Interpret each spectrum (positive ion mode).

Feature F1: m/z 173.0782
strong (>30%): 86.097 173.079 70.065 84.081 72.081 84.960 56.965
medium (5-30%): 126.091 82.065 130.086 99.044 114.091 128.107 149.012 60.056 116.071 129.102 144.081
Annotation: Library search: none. No confident formula. Small ions: 116.071 C5H10NO2+, 99.044 C5H7O2+, 82.065 C5H8N+, 70.065 C4H8N+. Often a marker: 70.065 (proline immonium); isomers are possible. Eluted at 82 s.

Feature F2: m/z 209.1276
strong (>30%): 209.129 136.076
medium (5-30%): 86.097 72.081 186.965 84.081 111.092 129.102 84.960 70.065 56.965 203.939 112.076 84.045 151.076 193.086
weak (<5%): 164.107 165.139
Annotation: Tentative composition C11H17N2O2+. Eluted at 84 s.
Peaks:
  70.065 C4H8N+
  72.081 C4H10N+
  84.045 C4H6NO+
  84.081 C5H10N+
  86.097 C5H12N+
  111.092 C6H11N2+ (C5H6O2 lost)
  112.076 C6H10NO+ (C5H7NO lost)
  129.102 C6H13N2O+ (C5H4O lost)
  136.076 C8H10NO+ (C3H7NO lost)
  151.076 C9H11O2+ (C2H6N2 lost)
  164.107 C10H14NO+ (CH3NO lost)
  165.139 C10H17N2+ (CO2 lost)
  209.129 precursor

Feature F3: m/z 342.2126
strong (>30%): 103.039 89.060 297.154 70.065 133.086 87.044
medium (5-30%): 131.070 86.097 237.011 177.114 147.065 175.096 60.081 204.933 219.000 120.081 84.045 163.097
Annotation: Tentative composition C14H32NO8+. Eluted at 85 s.
Peaks:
  87.044 C4H7O2+
  89.060 C4H9O2+
  103.039 C4H7O3+
  131.070 C6H11O3+
  147.065 C6H11O4+
  163.097 C7H15O4+
  175.096 C8H15O4+
  297.154 C12H25O8+ (C2H7N lost)

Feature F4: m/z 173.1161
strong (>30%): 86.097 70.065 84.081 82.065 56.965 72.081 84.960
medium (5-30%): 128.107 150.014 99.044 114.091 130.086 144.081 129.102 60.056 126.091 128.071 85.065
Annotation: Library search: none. No confident formula. Small ions: 130.086 C6H12NO2+, 129.102 C6H13N2O+, 128.107 C7H14NO+, 128.071 C6H10NO2+, 126.091 C7H12NO+, 114.091 C6H12NO+, 99.044 C5H7O2+, 85.065 C5H9O+. Eluted at 86 s.

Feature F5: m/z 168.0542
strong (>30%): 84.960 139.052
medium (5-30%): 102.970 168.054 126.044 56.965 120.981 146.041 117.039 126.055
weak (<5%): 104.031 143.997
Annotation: Likely metal adduct ion. Eluted at 89 s.

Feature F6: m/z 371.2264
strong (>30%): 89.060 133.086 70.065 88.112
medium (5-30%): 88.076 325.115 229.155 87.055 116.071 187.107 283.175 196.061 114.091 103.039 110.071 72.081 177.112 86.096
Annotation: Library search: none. No confident formula. Small ions: 116.071 C5H10NO2+, 114.091 C6H12NO+, 110.071 C5H8N3+, 103.039 C4H7O3+, 89.060 C4H9O2+, 88.112 C5H14N+, 88.076 C4H10NO+, 87.055 C3H7N2O+, 86.096 C5H12N+, 72.081 C4H10N+, 70.065 C4H8N+. Often a marker: 89.060 (polyethylene glycol unit), 70.065 (proline immonium); isomers are possible. Eluted at 90 s.

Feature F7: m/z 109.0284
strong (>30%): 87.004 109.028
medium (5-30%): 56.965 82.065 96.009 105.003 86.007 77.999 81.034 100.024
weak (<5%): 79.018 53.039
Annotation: Tentative composition C6H5O2+. The call may need more than this one scan. Some main peaks are unassigned, so the spectrum may be mixed. Eluted at 91 s.

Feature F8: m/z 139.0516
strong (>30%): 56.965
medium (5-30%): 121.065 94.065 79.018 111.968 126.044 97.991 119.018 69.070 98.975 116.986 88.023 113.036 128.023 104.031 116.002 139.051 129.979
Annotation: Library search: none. No confident formula. Small ions: 79.018 C5H3O+. Eluted at 92 s.

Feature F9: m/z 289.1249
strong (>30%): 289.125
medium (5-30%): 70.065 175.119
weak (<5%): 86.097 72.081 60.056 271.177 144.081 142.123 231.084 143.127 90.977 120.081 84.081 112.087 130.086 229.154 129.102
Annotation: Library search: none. No confident formula. Small ions: 86.097 C5H12N+, 84.081 C5H10N+, 72.081 C4H10N+, 70.065 C4H8N+. Often a marker: 86.097 (leucine or isoleucine immonium), 70.065 (proline immonium); isomers are possible. Eluted at 92 s.

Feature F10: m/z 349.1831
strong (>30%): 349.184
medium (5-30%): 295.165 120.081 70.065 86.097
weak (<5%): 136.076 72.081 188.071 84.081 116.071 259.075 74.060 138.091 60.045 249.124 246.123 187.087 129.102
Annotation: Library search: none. No confident formula. Small ions: 138.091 C8H12NO+, 136.076 C8H10NO+, 129.102 C6H13N2O+, 120.081 C8H10N+, 116.071 C5H10NO2+, 86.097 C5H12N+, 84.081 C5H10N+, 74.060 C3H8NO+, 72.081 C4H10N+, 70.065 C4H8N+, 60.045 C2H6NO+. Often a marker: 136.076 (tyrosine immonium), 120.081 (phenylalanine immonium), 86.097 (leucine or isoleucine immonium); isomers are possible. Eluted at 93 s.

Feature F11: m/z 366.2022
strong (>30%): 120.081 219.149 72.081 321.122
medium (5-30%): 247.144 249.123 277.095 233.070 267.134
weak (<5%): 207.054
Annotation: C18H28N3O5+; most likely C18H27N3O5 as [M+H]+. No structure assigned. Likely class: Polypeptides. Eluted at 93 s.
Candidates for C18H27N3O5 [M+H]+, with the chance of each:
  Val-Phe-Thr, CC(C)C(N)C(=O)NC(Cc1ccccc1)C(=O)NC(C(=O)O)C(C)O, p=30%
  Phe-Val-Thr, CC(C)C(NC(=O)C(N)Cc1ccccc1)C(=O)NC(C(=O)O)C(C)O, p=3%
  not listed, p=67%
Peaks:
  72.081 C4H10N+
  120.081 C8H10N+
  219.149 C13H19N2O+
  247.144 C14H19N2O2+
  249.123 C13H17N2O3+
  267.134 C13H19N2O4+ (C5H9NO lost)

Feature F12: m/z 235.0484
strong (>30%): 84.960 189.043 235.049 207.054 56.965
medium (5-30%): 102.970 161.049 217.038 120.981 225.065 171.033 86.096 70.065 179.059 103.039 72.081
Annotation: Likely calcium adduct ion: CaC7H15O6+. Eluted at 94 s.

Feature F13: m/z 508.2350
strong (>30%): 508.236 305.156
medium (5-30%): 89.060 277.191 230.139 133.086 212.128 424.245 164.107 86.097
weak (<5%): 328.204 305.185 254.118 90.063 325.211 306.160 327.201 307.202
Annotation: C20H39NNaO12+; most likely C20H39NO12 as [M+Na]+. No structure assigned. This scan alone may not settle the call. Eluted at 94 s.
Candidates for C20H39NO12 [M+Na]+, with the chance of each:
  CC(=O)NC1C(OCCOCCOCCOCCOCCOCCO)OC(CO)C(O)C1O (in silico), p=17%
  not listed, p=83%
Peaks:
  86.097 C5H12N+
  89.060 C4H9O2+
  164.107 C10H14NO+
  212.128 C11H18NO3+
  230.139 C11H20NO4+
  254.118 C16H16NO2+
  305.156 C12H26NaO7+
  327.201 C14H31O8+
  508.236 precursor

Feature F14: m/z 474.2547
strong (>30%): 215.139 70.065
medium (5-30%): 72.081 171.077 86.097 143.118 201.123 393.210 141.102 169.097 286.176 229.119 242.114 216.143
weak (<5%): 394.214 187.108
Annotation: The ion is C19H40NO12+. This scan alone may not settle the call. Some main peaks are unassigned, so the spectrum may be mixed. Eluted at 94 s.

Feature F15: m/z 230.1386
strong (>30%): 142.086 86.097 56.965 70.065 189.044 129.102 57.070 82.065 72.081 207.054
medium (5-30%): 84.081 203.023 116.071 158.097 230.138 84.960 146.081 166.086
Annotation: C11H20NO4+; most likely C11H19NO4 as [M+H]+. No structure assigned. Likely class: Carboxylic acids and derivatives. Eluted at 95 s.
Peaks:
  57.070 C4H9+
  70.065 C4H8N+
  72.081 C4H10N+
  82.065 C5H8N+
  84.081 C5H10N+
  86.097 C5H12N+
  116.071 C5H10NO2+
  142.086 C7H12NO2+ (C4H8O2 lost)
  146.081 C6H12NO3+ (C5H8O lost)
  158.097 C11H12N+ (H8O4 lost)
  166.086 C9H12NO2+ (C2H8O2 lost)
  230.138 precursor

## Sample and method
Organism: Homo sapiens
Acquired on: Q Exactive
Study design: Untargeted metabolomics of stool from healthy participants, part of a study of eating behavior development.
Sample: material: stool; extract: ethanol-water (9:1); clinical group: healthy; method: C18 RP-UHPLC, Q Exactive, positive mode
Project: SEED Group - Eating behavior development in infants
Tags: Metabolomics
